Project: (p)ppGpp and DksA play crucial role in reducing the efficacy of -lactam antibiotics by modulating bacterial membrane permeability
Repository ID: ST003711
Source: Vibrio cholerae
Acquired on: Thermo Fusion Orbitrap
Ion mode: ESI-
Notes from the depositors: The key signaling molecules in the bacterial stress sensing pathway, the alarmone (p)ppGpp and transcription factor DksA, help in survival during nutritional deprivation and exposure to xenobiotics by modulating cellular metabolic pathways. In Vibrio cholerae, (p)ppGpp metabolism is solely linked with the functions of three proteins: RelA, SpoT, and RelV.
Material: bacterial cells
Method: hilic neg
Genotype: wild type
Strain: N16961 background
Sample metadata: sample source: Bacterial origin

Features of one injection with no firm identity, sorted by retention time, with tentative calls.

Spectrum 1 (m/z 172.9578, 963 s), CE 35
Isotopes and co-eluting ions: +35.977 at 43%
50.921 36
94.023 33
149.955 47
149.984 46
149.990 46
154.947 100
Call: Likely inorganic or metal-containing ion. A better scan would help confirm this.

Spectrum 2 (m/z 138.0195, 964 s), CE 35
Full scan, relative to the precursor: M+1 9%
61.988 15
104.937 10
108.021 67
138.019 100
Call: Ion formula probably C6H4NO3-.

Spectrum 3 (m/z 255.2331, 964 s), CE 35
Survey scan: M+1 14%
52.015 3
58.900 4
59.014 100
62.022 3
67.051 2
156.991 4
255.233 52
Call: Ion C16H31O2-, likely [M-H]- of C16H32O2; structure open.
Peak assignments: m/z 255.233 C16H31O2- (precursor); m/z 59.014 C2H3O2-
Chance of each structure for C16H32O2 [M-H]-: Tetradecyl acetate, CCCCCCCCCCCCCCOC(C)=O (0.13); not listed (0.87)

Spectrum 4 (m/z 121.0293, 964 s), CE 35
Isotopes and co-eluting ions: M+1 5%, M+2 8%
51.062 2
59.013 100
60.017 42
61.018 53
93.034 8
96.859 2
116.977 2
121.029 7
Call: Ion C7H5O2-, likely [M-H]- of C7H6O2; structure open.

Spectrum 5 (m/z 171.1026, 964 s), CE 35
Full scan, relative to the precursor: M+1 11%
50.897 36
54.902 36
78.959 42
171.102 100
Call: Ion formula probably C9H15O3-. A better scan would help confirm this. Some main peaks are unassigned, so the spectrum may be mixed.

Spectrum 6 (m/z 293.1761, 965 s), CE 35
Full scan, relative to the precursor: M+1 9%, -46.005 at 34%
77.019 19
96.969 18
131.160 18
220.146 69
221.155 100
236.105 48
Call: Candidate ion formulas, none certain: C17H25O4- (66% of fragment height). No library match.

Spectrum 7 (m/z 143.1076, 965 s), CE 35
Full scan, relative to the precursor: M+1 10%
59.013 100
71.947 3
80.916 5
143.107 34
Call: Ion C8H15O2-, likely [M-H]- of C8H16O2; structure open.
Peak assignments: m/z 143.107 C8H15O2- (precursor); m/z 59.013 C2H3O2- loss of C6H12
Chance of each structure for C8H16O2 [M-H]-: Hexyl acetate, CCCCCCOC(C)=O (0.25); not listed (0.75)

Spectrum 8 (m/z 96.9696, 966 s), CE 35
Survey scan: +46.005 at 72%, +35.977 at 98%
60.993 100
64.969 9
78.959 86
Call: Ion formula probably CH2ClO3-. A better scan would help confirm this.
Peak assignments: m/z 78.959 CClO2- loss of H2O; m/z 60.993 CHO3- loss of HCl

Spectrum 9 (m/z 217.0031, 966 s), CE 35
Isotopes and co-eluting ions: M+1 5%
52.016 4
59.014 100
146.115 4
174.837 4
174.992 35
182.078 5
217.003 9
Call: Mass differences fit C2H2O to 174.992. Candidate ion formulas, none certain: C4H11O6P2- (65% of fragment height). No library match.

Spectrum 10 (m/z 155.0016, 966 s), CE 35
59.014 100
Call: Ion formula probably C3H7O5S-. The call may need more than this one scan.
Peak assignments: m/z 59.014 C2H3O2- loss of CH4O3S
Chance of each structure for C3H8O5S [M-H]-: LLQ, O=S(=O)(O)CC(O)CO (0.45); 2,2-dihydroxypropane-1-sulfonic acid, CC(O)(O)CS(=O)(=O)O (0.03); not listed (0.52)

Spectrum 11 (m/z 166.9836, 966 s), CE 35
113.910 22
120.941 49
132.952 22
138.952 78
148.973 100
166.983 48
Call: Likely inorganic or metal-containing ion.

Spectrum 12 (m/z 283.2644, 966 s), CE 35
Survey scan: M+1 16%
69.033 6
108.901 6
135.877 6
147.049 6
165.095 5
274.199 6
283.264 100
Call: Ion formula probably C18H35O2-.

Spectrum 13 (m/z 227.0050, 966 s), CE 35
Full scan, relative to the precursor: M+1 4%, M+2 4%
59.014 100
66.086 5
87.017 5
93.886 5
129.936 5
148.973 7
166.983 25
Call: Mass differences fit C2H4O2 to 166.983. No formula scored well. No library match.

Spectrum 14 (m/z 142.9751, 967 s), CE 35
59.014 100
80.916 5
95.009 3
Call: Ion formula probably C2H4ClO5-. This ion alone may not settle the call. The spectrum may be mixed.

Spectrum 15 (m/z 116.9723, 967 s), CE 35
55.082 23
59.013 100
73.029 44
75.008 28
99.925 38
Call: No formula scored well. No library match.
